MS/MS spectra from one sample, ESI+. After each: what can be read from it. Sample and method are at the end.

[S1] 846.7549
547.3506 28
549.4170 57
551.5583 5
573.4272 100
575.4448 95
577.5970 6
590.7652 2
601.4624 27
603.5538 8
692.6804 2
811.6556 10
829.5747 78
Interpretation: Tentative composition C53H100NO6+. A better scan would help confirm this. Much of the strong signal is not assigned to this ion. Observed at 33.0 min.

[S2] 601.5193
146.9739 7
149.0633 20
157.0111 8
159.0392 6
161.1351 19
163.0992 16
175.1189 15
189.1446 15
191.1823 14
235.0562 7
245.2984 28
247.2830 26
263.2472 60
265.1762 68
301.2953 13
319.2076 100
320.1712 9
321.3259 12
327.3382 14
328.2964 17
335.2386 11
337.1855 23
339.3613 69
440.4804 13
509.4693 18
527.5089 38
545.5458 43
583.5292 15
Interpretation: Tentative composition C39H69O4+. Much of the strong signal is not assigned to this ion. Observed at 32.7 min.

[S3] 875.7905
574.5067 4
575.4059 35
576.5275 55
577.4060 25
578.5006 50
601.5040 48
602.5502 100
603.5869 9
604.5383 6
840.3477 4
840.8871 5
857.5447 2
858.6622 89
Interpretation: Tentative composition C55H104NO6+. The selected precursor is its M+1 isotope peak. Observed at 33.3 min.

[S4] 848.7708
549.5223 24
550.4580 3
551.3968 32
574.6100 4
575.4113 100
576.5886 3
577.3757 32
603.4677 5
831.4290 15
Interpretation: Tentative composition C53H102NO6+. A better scan would help confirm this. Much of the strong signal is not assigned to this ion. Observed at 33.2 min.

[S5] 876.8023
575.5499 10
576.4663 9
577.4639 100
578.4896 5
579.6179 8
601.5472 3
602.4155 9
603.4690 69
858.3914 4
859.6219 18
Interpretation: Tentative composition C55H106NO6+. A better scan would help confirm this. Much of the strong signal is not assigned to this ion. Observed at 32.9 min.

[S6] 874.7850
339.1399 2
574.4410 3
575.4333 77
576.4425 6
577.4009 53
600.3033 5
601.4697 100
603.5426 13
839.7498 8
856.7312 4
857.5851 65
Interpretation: Tentative composition C55H104NO6+. Much of the strong signal is not assigned to this ion. Observed at 33.9 min.

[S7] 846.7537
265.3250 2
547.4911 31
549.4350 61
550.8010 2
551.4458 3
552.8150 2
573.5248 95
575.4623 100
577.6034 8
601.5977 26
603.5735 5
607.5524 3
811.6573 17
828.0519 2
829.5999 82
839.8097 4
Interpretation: Tentative composition C53H100NO6+. A better scan would help confirm this. Observed at 33.5 min.
Annotated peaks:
- 603.5735 C40H75O3+
- 601.5977 C41H77O2+
- 575.4623 C36H63O5+
- 573.5248 C38H69O3+
- 547.4911 C32H67O6+

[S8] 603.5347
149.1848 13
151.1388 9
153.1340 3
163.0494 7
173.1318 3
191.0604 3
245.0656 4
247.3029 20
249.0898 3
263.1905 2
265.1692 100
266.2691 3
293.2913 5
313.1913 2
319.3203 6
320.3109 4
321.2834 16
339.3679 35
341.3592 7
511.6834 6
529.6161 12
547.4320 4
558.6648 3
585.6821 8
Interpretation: Tentative composition C39H71O4+. Much of the strong signal is not assigned to this ion. Observed at 33.1 min.

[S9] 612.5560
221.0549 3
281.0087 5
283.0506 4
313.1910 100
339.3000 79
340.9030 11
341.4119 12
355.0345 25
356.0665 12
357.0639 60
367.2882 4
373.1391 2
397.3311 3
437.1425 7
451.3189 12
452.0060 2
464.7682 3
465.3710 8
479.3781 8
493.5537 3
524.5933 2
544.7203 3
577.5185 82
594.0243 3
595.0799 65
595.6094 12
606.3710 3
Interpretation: Tentative composition C37H74NO5+. Observed at 32.7 min.

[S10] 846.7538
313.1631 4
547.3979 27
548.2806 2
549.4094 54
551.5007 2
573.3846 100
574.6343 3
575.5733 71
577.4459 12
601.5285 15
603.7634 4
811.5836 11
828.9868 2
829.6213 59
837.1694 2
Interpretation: Tentative composition C53H100NO6+. Much of the strong signal is not assigned to this ion. Observed at 32.5 min.

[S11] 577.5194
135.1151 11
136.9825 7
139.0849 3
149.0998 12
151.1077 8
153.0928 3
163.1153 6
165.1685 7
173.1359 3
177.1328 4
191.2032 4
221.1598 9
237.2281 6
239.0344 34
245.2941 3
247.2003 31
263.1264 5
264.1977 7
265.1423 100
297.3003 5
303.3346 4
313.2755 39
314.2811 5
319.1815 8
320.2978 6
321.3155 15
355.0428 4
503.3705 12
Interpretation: Tentative composition C37H69O4+. Observed at 33.7 min.

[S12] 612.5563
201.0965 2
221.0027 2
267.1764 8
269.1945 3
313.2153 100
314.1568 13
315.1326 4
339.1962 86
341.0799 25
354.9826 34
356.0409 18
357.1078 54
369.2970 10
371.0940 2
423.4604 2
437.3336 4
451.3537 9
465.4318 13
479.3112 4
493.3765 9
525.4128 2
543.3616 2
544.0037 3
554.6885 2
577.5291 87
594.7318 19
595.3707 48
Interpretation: Tentative composition C37H74NO5+. A better scan would help confirm this. Much of the strong signal is not assigned to this ion. Observed at 33.8 min.

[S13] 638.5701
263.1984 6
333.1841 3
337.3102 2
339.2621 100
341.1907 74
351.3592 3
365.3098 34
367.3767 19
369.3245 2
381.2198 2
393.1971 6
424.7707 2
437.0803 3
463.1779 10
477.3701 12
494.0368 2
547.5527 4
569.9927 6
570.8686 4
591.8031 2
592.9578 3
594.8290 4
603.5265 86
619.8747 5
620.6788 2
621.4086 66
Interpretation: Tentative composition C39H76NO5+. Much of the strong signal is not assigned to this ion. Observed at 32.4 min.

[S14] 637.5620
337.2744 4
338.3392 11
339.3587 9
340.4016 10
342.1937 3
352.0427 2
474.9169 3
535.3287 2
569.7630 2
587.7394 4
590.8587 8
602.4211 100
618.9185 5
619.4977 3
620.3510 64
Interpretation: Tentative composition C39H74NO5+. The selected precursor is its M+1 isotope peak. Observed at 33.2 min.

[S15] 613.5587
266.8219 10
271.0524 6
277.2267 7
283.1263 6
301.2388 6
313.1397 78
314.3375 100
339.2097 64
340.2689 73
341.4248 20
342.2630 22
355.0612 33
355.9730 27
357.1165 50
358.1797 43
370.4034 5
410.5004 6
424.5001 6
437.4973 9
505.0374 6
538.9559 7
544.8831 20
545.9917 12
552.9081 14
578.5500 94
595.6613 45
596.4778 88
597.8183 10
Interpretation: Tentative composition C37H74NO5+. The selected precursor is its M+1 isotope peak. Observed at 33.3 min.

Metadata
Sample origin: Mus musculus
Acquired on: LTQ-FT Thermo Scientific
Preparation in this study: Lipid droplets isolated from mouse liver, lipids extracted, diluted 1:50 for TG and 1:3 for phospholipids; reverse-phase C18 UHPLC (Hypersil GOLD) with positive ESI on LTQ-FT Ultra.
Material: hepatocyte lipid droplets
Genotype: wild type
Method: phospholipid positive mode LC-MS, FT-ICR
Treatment: fasted, normal chow diet
Dataset: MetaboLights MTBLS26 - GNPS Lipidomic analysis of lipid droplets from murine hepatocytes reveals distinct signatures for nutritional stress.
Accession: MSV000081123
